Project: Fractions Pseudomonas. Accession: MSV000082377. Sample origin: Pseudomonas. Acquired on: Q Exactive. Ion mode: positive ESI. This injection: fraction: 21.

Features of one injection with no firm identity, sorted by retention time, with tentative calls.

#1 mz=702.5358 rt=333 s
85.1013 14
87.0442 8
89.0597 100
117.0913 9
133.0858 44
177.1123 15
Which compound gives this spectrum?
[M+NH4]+ of C35H72O12; a weak lead is CCCCCCCCCCCCCOCCOCCOCCOCCOCCOCCOCCOCCOCCOCCOCCO or something close to it. Confidence 0.51.
Chance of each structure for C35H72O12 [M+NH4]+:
CCCCCCCCCCCCCOCCOCCOCCOCCOCCOCCOCCOCCOCCOCCOCCO: 28%
CC(C)CCCCCCCCCCOCCOCCOCCOCCOCCOCCOCCOCCOCCOCCOCCO: 4%
not listed: 68%
Peak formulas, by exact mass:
85.1013 = C6H13+
87.0442 = C4H7O2+
89.0597 = C4H9O2+
117.0913 = C6H13O2+
133.0858 = C6H13O3+
177.1123 = C8H17O4+

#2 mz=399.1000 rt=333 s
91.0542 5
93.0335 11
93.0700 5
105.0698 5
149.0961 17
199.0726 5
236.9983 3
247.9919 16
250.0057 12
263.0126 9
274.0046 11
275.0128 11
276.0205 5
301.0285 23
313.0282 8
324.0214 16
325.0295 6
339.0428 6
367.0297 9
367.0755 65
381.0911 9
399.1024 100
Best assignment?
Small ions: 149.0961 C10H13O+, 105.0698 C8H9+, 93.0700 C7H9+, 93.0335 C6H5O+, 91.0542 C7H7+. Candidate ion formulas, none certain: C14H20N2NaO10+ (score 0.39, explains 86%).

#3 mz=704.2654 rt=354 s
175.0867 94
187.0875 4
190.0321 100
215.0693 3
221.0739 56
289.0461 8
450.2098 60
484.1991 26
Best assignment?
No confident match or formula.

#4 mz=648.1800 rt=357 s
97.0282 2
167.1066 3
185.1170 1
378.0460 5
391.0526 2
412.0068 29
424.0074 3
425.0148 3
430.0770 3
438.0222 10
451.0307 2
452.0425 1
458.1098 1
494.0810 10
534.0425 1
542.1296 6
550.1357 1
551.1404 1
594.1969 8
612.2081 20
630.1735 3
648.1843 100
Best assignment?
Small ions: 167.1066 C10H15O2+, 97.0282 C5H5O2+.

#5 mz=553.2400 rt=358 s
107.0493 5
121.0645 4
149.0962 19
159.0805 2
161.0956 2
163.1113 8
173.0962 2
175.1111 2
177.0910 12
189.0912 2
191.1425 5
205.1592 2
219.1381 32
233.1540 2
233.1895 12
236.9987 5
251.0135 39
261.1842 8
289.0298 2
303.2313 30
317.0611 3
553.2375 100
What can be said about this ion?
Small ions: 163.1113 C11H15O+, 161.0956 C11H13O+, 149.0962 C10H13O+, 121.0645 C8H9O+, 107.0493 C7H7O+. Candidate ion formulas, none certain: C26H37N2O11+ (score 0.09, explains 100%).

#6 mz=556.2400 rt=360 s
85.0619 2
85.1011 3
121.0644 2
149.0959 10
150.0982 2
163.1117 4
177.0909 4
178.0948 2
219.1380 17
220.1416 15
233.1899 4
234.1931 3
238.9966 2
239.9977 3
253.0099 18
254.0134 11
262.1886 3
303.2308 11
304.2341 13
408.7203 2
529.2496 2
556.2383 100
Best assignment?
Small ions: 163.1117 C11H15O+, 149.0959 C10H13O+, 121.0644 C8H9O+, 85.1011 C6H13+.

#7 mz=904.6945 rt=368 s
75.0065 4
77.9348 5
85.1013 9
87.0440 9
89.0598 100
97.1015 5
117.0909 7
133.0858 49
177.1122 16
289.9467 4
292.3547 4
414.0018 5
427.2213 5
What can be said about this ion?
C46H98NO15+; most likely C46H94O15 as [M+NH4]+. No structure assigned. Confidence 0.86.
Chance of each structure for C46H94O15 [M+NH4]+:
CCCCCCCCCCCCCCCCCCOCCOCCOCCOCCOCCOCCOCCOCCOCCOCCOCCOCCOCCOCCO: 48%
not listed: 52%
Peak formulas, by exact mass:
85.1013 = C6H13+
87.0440 = C4H7O2+
89.0598 = C4H9O2+
97.1015 = C7H13+
117.0909 = C6H13O2+
133.0858 = C6H13O3+
177.1122 = C8H17O4+

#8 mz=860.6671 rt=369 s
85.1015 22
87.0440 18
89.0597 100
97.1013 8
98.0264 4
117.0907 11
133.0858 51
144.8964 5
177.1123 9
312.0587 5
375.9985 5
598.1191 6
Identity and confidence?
[M+NH4]+ of C44H90O14; a weak lead is CCCCCCCCCCCCCCCCCCOCCOCCOCCOCCOCCOCCOCCOCCOCCOCCOCCOCCOCCO or something close to it. Class: Organooxygen compounds. Confidence 0.59.
Chance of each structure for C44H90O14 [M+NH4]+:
CCCCCCCCCCCCCCCCCCOCCOCCOCCOCCOCCOCCOCCOCCOCCOCCOCCOCCOCCO: 59%
not listed: 41%
Peak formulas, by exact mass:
85.1015 = C6H13+
87.0440 = C4H7O2+
89.0597 = C4H9O2+
97.1013 = C7H13+
117.0907 = C6H13O2+
133.0858 = C6H13O3+
177.1123 = C8H17O4+

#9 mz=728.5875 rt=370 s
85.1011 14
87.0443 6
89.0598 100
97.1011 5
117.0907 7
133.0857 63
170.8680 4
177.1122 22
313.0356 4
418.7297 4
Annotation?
[M+NH4]+ of C38H78O11; a weak lead is CCCCCCCCCCCCCCCCCCOCCOCCOCCOCCOCCOCCOCCOCCOCCOCCO or something close to it. Class: Organooxygen compounds. Confidence 0.52.
Chance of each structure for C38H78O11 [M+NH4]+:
CCCCCCCCCCCCCCCCCCOCCOCCOCCOCCOCCOCCOCCOCCOCCOCCO: 52%
not listed: 48%
Peak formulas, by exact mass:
85.1011 = C6H13+
87.0443 = C4H7O2+
97.1011 = C7H13+
117.0907 = C6H13O2+

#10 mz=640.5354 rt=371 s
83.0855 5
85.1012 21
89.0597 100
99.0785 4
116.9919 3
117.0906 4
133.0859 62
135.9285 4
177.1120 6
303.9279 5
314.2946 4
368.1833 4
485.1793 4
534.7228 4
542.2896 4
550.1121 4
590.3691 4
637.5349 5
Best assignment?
[M+NH4]+ of C34H70O9; a weak lead is CCCCCCCCCCCCCCCCCCOCCOCCOCCOCCOCCOCCOCCOCCO or something close to it. Class: Organooxygen compounds. Confidence 0.65.
Chance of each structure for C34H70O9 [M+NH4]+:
CCCCCCCCCCCCCCCCCCOCCOCCOCCOCCOCCOCCOCCOCCO: 65%
not listed: 35%
Peak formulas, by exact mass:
83.0855 = C6H11+
85.1012 = C6H13+
117.0906 = C6H13O2+

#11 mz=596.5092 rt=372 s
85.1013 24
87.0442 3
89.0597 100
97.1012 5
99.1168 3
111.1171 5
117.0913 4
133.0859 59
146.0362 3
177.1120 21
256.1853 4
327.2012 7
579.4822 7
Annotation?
[M+NH4]+ of C32H66O8; a weak lead is CCCCCCCCCCCCCCCCCCOCCOCCOCCOCCOCCOCCOCCO or something close to it. Confidence 0.65.
Chance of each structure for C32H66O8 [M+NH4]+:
CCCCCCCCCCCCCCCCCCOCCOCCOCCOCCOCCOCCOCCO: 65%
not listed: 35%
Peak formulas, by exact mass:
85.1013 = C6H13+
97.1012 = C7H13+
111.1171 = C8H15+
327.2012 = C14H31O8+
579.4822 = C32H67O8+

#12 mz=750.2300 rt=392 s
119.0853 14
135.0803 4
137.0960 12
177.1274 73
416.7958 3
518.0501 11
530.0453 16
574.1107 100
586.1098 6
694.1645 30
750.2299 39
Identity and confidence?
Candidate ion formulas, none certain: C27H44NO23+ (score 0.85, explains 87%). If C27H44NO23+: main product ions: 694.1645 C23H36NO23+, 586.1098 C16H28NO22+, 574.1107 C15H28NO22+, 530.0453 C12H20NO22+, 177.1274 C12H17O+, 137.0960 C9H13O+, 119.0853 C9H11+.

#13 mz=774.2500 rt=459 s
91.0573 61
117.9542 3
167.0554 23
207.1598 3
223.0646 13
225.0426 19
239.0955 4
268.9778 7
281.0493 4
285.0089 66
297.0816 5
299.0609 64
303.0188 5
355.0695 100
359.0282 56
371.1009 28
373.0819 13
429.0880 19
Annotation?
Reads as siloxane background ion. Confidence 0.95.

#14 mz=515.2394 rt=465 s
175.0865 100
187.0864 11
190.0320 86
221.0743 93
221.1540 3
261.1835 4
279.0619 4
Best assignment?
Candidate ion formulas, none certain: C28H39N2O3S2+ (score 0.12, explains 91%).
